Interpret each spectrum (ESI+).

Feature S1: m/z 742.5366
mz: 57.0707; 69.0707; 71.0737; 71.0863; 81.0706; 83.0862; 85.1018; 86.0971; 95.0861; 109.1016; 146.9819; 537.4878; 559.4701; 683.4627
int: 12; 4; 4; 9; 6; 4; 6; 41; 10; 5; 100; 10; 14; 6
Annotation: Ion C39H78NNaO8P+, likely [M+Na]+ of C39H78NO8P; structure open. Class: Glycerophospholipids. RT = 5.7 min.
Annotated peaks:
57.0707 C4H9+
69.0707 C5H9+
71.0863 C5H11+
81.0706 C6H9+
85.1018 C6H13+
86.0971 C5H12N+
95.0861 C7H11+
109.1016 C8H13+
146.9819 C2H5NaO4P+
559.4701 C34H64NaO4+
683.4627 C36H69NaO8P+ loss of C3H9N

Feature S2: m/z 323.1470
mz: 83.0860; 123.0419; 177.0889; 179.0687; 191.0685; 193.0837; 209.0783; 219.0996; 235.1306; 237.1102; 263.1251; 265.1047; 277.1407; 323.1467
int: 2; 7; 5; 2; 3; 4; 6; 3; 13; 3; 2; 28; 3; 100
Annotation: Ion C15H24NaO6+, likely [M+Na]+ of C15H24O6; structure open. RT = 6.0 min.
Annotated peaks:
83.0860 C6H11+
123.0419 C5H8NaO2+
177.0889 C9H14NaO2+
179.0687 C8H12NaO3+
191.0685 C9H12NaO3+
193.0837 C9H14NaO3+
209.0783 C9H14NaO4+
219.0996 C11H16NaO3+
235.1306 C12H20NaO3+ loss of C3H4O3
237.1102 C11H18NaO4+ loss of C4H6O2
263.1251 C13H20NaO4+ loss of C2H4O2
265.1047 C12H18NaO5+ loss of C3H6O
277.1407 C14H22NaO4+ loss of CH2O2
323.1467 C15H24NaO6+ precursor

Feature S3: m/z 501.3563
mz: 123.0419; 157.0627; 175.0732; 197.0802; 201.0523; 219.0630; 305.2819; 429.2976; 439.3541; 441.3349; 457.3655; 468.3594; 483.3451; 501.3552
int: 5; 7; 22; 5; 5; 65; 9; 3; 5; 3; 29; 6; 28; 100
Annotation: Ion C29H50NaO5+, likely [M+Na]+ of C29H50O5; structure open. RT = 5.7 min.
Annotated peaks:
123.0419 C5H8NaO2+
157.0627 C9H10NaO+
175.0732 C9H12NaO2+
201.0523 C10H10NaO3+
219.0630 C10H12NaO4+
305.2819 C19H38NaO+
429.2976 C25H42NaO4+ loss of C4H8O
439.3541 C28H48NaO2+ loss of CH2O3
441.3349 C27H46NaO3+ loss of C2H4O2
457.3655 C28H50NaO3+ loss of CO2
483.3451 C29H48NaO4+ loss of H2O
501.3552 C29H50NaO5+ precursor
Possible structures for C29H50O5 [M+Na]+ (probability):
30% CC1=C(C)C2(OO)OC(C)(CCCC(C)CCCC(C)CCCC(C)C)CCC23OC3(C)C1=O
16% CC1=C2CCC(C)(CCCC(C)CCCC(C)CCCC(C)C)OC2(OO)C2(C)OC2(C)C1=O
5% CCCCCCCCCCCCCCCCC1(C)CCC23OC2(C)C(=O)C(C)=C(C)C3(OO)O1
3% CC1=C(C)C2(OO)OC(C)(CCCC(C)CCCC(C)CCCC(C)CO)CCC2=C(C)C1=O (in silico)
46% none of these

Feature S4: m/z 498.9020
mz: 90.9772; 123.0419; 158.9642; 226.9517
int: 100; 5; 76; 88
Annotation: Reads as salt cluster ion (C7H3O10F6Na6+). RT = 7.6 min

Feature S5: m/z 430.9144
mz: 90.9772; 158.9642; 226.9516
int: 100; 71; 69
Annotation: Reads as salt cluster ion (C6H6O12Na7+). RT = 7.7 min

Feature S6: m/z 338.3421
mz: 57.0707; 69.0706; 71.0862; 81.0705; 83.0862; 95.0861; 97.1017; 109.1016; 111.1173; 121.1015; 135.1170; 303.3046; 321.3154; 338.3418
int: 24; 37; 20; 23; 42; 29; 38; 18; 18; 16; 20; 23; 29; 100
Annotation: Ion C22H44NO+, likely [M+H]+ of C22H43NO; structure open. Class: Fatty Acyls. RT = 6.2 min.
Annotated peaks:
57.0707 C4H9+
69.0706 C5H9+
71.0862 C5H11+
81.0705 C6H9+
83.0862 C6H11+
95.0861 C7H11+
97.1017 C7H13+
109.1016 C8H13+
111.1173 C8H15+
121.1015 C9H13+
135.1170 C10H15+
303.3046 C22H39+ loss of H2O + NH3
321.3154 C22H41O+ loss of NH3
338.3418 C22H44NO+ precursor

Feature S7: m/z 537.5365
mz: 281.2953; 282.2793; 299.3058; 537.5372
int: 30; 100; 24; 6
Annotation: [M+H]+ of C34H68N2O2; probably N-[2-(hexadecanoylamino)ethyl]hexadecanamide, CCCCCCCCCCCCCCCC(=O)NCCNC(=O)CCCCCCCCCCCCCCC or a near isomer. Class: Fatty Acyls. RT = 5.8 min.
Annotated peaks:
281.2953 C18H37N2+
282.2793 C18H36NO+
299.3058 C18H39N2O+
537.5372 C34H69N2O2+ precursor
Possible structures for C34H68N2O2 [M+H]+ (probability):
73% N-[2-(hexadecanoylamino)ethyl]hexadecanamide, CCCCCCCCCCCCCCCC(=O)NCCNC(=O)CCCCCCCCCCCCCCC
4% 2-hexyl-N-[2-(2-hexyldecanoylamino)ethyl]decanamide, CCCCCCCCC(CCCCCC)C(=O)NCCNC(=O)C(CCCCCC)CCCCCCCC
23% none of these

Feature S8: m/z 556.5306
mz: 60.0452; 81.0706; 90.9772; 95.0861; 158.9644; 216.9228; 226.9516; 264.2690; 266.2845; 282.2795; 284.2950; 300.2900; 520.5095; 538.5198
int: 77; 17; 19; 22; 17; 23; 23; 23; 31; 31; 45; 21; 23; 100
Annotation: Likely the lipid Cer 34:0;O3 (C34H69NO4, [M+H]+). RT = 6.7 min.
Annotated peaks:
60.0452 C2H6NO+
81.0706 C6H9+
95.0861 C7H11+
264.2690 C18H34N+
266.2845 C18H36N+
282.2795 C18H36NO+
284.2950 C18H38NO+
300.2900 C18H38NO2+
520.5095 C34H66NO2+ loss of 2 H2O
538.5198 C34H68NO3+ loss of H2O

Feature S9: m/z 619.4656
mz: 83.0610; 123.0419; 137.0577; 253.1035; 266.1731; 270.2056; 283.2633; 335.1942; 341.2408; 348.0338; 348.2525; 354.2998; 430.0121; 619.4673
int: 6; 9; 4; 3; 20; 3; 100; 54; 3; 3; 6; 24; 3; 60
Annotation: Ion C34H64N2NaO6+, likely [M+Na]+ of C34H64N2O6; structure open. This scan alone may not settle the call. RT = 5.8 min.
Annotated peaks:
83.0610 C4H7N2+
123.0419 C5H8NaO2+
137.0577 C6H10NaO2+
266.1731 C13H25NNaO3+
283.2633 C18H35O2+
335.1942 C16H28N2NaO4+
619.4673 C34H64N2NaO6+ precursor

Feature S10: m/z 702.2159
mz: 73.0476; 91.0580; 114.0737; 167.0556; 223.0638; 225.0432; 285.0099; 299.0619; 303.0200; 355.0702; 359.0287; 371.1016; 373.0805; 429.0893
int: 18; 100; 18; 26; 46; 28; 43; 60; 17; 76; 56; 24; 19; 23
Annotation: Reads as siloxane background ion. RT = 5.8 min

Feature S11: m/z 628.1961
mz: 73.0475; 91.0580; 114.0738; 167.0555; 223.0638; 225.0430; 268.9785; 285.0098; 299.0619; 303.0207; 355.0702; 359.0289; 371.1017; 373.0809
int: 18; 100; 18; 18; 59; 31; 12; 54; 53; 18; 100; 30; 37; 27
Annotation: Reads as siloxane background ion. RT = 5.7 min

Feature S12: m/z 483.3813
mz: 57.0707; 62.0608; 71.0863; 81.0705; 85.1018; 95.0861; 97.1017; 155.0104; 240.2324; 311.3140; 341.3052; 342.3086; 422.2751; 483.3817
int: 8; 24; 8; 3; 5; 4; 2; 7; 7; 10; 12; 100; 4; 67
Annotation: Fragments with one fitting formula: 71.0863 C5H11+, 62.0608 C2H8NO+. RT = 5.6 min

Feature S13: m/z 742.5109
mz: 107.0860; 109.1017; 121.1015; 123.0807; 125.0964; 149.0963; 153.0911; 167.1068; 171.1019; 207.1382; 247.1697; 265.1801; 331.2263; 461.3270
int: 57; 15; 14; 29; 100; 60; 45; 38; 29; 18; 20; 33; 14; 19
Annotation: Tentatively Nigericin, COC1CC(CC2CCC(C)C(C(C)C(=O)O)O2)OC2(OC(C)(C3CCC(C)(C4OC(C5OC(O)(CO)C(C)CC5C)CC4C)O3)CC2C)C1C (C40H68O11, [M+NH4]+). RT = 5.9 min.
Annotated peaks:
107.0860 C8H11+
109.1017 C8H13+
121.1015 C9H13+
123.0807 C8H11O+
125.0964 C8H13O+
149.0963 C10H13O+
153.0911 C9H13O2+
167.1068 C10H15O2+
171.1019 C9H15O3+
207.1382 C13H19O2+
247.1697 C16H23O2+
265.1801 C16H25O3+
331.2263 C21H31O3+
461.3270 C28H45O5+
Possible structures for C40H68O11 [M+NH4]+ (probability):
52% Nigericin, COC1CC(CC2CCC(C)C(C(C)C(=O)O)O2)OC2(OC(C)(C3CCC(C)(C4OC(C5OC(O)(CO)C(C)CC5C)CC4C)O3)CC2C)C1C
12% Abierixin, COC1CC(CC(O)CCC(C)C=C(C)C(=O)O)OC2(OC(C)(C3CCC(C)(C4OC(C5OC(O)(CO)C(C)CC5C)CC4C)O3)CC2C)C1C
4% CC1CC(C)C(O)(CO)OC1C1CC(C)C(C2(C)CCC(C3(C)CC(C)C4(OC(CC5CCC(C)C(C(C)C(=O)O)O5)CC(CO)C4C)O3)O2)O1
32% none of these

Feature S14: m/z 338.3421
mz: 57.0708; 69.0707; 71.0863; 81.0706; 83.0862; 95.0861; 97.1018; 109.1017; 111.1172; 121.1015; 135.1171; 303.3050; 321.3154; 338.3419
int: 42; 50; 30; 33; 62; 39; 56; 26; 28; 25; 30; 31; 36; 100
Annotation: Ion C22H44NO+, likely [M+H]+ of C22H43NO; structure open. Class: Fatty Acyls. RT = 7.6 min.
Annotated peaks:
57.0708 C4H9+
69.0707 C5H9+
71.0863 C5H11+
81.0706 C6H9+
83.0862 C6H11+
95.0861 C7H11+
97.1018 C7H13+
109.1017 C8H13+
111.1172 C8H15+
121.1015 C9H13+
135.1171 C10H15+
303.3050 C22H39+ loss of H2O + NH3
321.3154 C22H41O+ loss of NH3
338.3419 C22H44NO+ precursor

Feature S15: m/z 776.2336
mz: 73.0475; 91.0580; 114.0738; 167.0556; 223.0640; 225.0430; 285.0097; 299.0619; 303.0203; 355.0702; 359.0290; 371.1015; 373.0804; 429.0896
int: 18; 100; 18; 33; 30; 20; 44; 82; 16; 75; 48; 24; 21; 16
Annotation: Reads as siloxane background ion. RT = 5.9 min

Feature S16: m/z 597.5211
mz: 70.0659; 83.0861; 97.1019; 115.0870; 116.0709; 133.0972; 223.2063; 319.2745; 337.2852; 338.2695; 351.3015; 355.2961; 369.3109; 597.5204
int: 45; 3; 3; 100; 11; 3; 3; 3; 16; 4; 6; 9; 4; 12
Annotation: Ion C35H69N2O5+, likely [M+H]+ of C35H68N2O5; structure open. RT = 6.4 min.
Annotated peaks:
70.0659 C4H8N+
115.0870 C5H11N2O+
116.0709 C5H10NO2+
337.2852 C20H37N2O2+
338.2695 C20H36NO3+
351.3015 C21H39N2O2+
355.2961 C20H39N2O3+
597.5204 C35H69N2O5+ precursor
Possible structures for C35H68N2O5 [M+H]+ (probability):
10% CCCCCCCCCCCCC(CC(=O)NC(CCCN)C(=O)O)OC(=O)CCCCCCCCCCCC(C)C (in silico)
5% CC(C)CCCCCCCCCCCC(=O)OC(CCCCCCCCCC(C)C)CC(=O)NC(CCCN)C(=O)O (in silico)
3% CCCCCCCCCCCCCCC(=O)OC(CCCCCCC)CCCCCCC(=O)NC(CCCN)C(=O)O
3% 5-amino-2-(9-undecanoyloxynonadecanoylamino)pentanoic acid, CCCCCCCCCCC(=O)OC(CCCCCCCCCC)CCCCCCCC(=O)NC(CCCN)C(=O)O
79% none of these

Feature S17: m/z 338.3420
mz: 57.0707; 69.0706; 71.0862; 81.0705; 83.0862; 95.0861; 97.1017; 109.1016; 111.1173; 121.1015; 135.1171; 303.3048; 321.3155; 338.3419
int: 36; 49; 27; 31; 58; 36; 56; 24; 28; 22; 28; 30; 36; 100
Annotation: Ion C22H44NO+, likely [M+H]+ of C22H43NO; structure open. Class: Fatty Acyls. RT = 7.1 min.
Annotated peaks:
57.0707 C4H9+
69.0706 C5H9+
71.0862 C5H11+
81.0705 C6H9+
83.0862 C6H11+
95.0861 C7H11+
97.1017 C7H13+
109.1016 C8H13+
111.1173 C8H15+
121.1015 C9H13+
135.1171 C10H15+
303.3048 C22H39+ loss of H2O + NH3
321.3155 C22H41O+ loss of NH3
338.3419 C22H44NO+ precursor

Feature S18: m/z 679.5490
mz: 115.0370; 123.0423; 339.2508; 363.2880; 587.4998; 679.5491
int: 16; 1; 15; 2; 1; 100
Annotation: Ranked ion formulas (unconfirmed): C39H76NaO7+ 0.42. RT = 6.6 min

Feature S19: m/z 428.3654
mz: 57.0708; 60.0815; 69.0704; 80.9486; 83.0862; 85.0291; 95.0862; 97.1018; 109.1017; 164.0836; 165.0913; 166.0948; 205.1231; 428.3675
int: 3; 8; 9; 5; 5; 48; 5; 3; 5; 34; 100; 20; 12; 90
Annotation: Fragments with one fitting formula: 95.0862 C7H11+, 85.0291 C4H5O2+, 83.0862 C6H11+, 69.0704 C5H9+, 60.0815 C3H10N+. Commonly read as 85.0291 (the acylcarnitine marker), though other structures fit. Ranked ion formulas (unconfirmed): C25H51NO2P+ 0.10. RT = 5.8 min

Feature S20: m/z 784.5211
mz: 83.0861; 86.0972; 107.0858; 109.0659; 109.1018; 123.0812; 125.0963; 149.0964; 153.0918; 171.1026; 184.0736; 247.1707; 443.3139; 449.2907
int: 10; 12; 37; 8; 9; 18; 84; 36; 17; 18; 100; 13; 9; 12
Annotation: Fragments with one fitting formula: 171.1026 C9H15O3+, 153.0918 C9H13O2+, 149.0964 C10H13O+, 125.0963 C8H13O+, 123.0812 C8H11O+, 109.1018 C8H13+, 107.0858 C8H11+, 86.0972 C5H12N+, 83.0861 C6H11+. RT = 6.0 min

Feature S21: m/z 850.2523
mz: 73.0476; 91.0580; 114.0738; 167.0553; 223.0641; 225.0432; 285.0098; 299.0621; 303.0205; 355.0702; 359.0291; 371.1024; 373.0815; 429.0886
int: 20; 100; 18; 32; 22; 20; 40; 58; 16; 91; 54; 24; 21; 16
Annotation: Reads as siloxane background ion. RT = 6.1 min

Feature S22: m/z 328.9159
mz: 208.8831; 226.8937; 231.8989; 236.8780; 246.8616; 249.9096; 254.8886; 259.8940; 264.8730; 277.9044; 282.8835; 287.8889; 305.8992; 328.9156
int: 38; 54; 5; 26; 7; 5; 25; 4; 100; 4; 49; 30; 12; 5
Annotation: Reads as inorganic or metal-containing ion. RT = 7.8 min

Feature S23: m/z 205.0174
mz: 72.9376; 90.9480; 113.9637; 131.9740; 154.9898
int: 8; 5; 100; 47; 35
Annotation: Reads as inorganic or metal-containing ion. RT = 7.8 min

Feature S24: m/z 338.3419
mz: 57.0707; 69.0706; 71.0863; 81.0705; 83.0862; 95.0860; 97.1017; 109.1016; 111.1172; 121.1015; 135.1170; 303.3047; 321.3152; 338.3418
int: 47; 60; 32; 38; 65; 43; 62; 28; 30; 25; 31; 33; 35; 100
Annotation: Ion C22H44NO+, likely [M+H]+ of C22H43NO; structure open. Class: Fatty Acyls. RT = 5.6 min.
Annotated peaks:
57.0707 C4H9+
69.0706 C5H9+
71.0863 C5H11+
81.0705 C6H9+
83.0862 C6H11+
95.0860 C7H11+
97.1017 C7H13+
109.1016 C8H13+
111.1172 C8H15+
121.1015 C9H13+
135.1170 C10H15+
303.3047 C22H39+ loss of H2O + NH3
321.3152 C22H41O+ loss of NH3
338.3418 C22H44NO+ precursor

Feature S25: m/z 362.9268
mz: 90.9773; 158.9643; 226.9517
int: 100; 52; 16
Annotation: Reads as salt cluster ion (C5H5O10Na6+). RT = 7.5 min

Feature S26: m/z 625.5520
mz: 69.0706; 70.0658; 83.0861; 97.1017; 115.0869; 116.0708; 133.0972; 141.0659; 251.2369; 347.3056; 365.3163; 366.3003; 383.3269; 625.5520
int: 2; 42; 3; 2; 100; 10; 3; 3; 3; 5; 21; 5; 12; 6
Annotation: Ion C37H73N2O5+, likely [M+H]+ of C37H72N2O5; structure open. Class: Carboxylic acids and derivatives. RT = 7.7 min.
Annotated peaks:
70.0658 C4H8N+
115.0869 C5H11N2O+
116.0708 C5H10NO2+
365.3163 C22H41N2O2+
366.3003 C22H40NO3+
383.3269 C22H43N2O3+
625.5520 C37H73N2O5+ precursor
Possible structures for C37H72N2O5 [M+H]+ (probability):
19% Ornithine-containing lipid, CC(C)CCCCCCCCCCCC(=O)OC(CCCCCCCCCCCC(C)C)CC(=O)NC(CCCN)C(=O)O
5% CCCCCCCCCCCCCCC(CC(=O)NC(CCCN)C(=O)O)OC(=O)CCCCCCCCCCCC(C)C (in silico)
76% none of these

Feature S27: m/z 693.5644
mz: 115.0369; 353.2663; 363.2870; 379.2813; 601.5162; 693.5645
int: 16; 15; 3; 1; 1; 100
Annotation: Best ion formula, uncertain: C40H78NaO7+. RT = 6.9 min.
Annotated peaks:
115.0369 C3H8NaO3+
353.2663 C19H38NaO4+
363.2870 C21H40NaO3+
379.2813 C21H40NaO4+
601.5162 C37H70NaO4+ loss of C3H8O3
693.5645 C40H78NaO7+ precursor

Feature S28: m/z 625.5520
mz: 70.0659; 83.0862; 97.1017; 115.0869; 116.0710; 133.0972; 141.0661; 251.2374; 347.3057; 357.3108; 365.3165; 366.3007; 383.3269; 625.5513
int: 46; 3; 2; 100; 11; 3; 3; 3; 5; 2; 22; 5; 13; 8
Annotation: Ion C37H73N2O5+, likely [M+H]+ of C37H72N2O5; structure open. Class: Carboxylic acids and derivatives. RT = 6.8 min.
Annotated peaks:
70.0659 C4H8N+
115.0869 C5H11N2O+
116.0710 C5H10NO2+
365.3165 C22H41N2O2+
366.3007 C22H40NO3+
383.3269 C22H43N2O3+
625.5513 C37H73N2O5+ precursor
Possible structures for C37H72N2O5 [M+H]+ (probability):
19% Ornithine-containing lipid, CC(C)CCCCCCCCCCCC(=O)OC(CCCCCCCCCCCC(C)C)CC(=O)NC(CCCN)C(=O)O
5% CCCCCCCCCCCCCCC(CC(=O)NC(CCCN)C(=O)O)OC(=O)CCCCCCCCCCCC(C)C (in silico)
76% none of these

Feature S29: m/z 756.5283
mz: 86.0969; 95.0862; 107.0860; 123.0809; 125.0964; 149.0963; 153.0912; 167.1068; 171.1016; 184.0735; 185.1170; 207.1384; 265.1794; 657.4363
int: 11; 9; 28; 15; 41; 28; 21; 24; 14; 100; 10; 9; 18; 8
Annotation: Fragments with one fitting formula: 149.0963 C10H13O+, 125.0964 C8H13O+, 123.0809 C8H11O+, 107.0860 C8H11+, 95.0862 C7H11+, 86.0969 C5H12N+. RT = 5.8 min

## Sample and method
Source: Mus musculus
MS platform: Q Exactive
This injection: treatment: no spike-in; genotype: ApoE knockout; material: feces
Data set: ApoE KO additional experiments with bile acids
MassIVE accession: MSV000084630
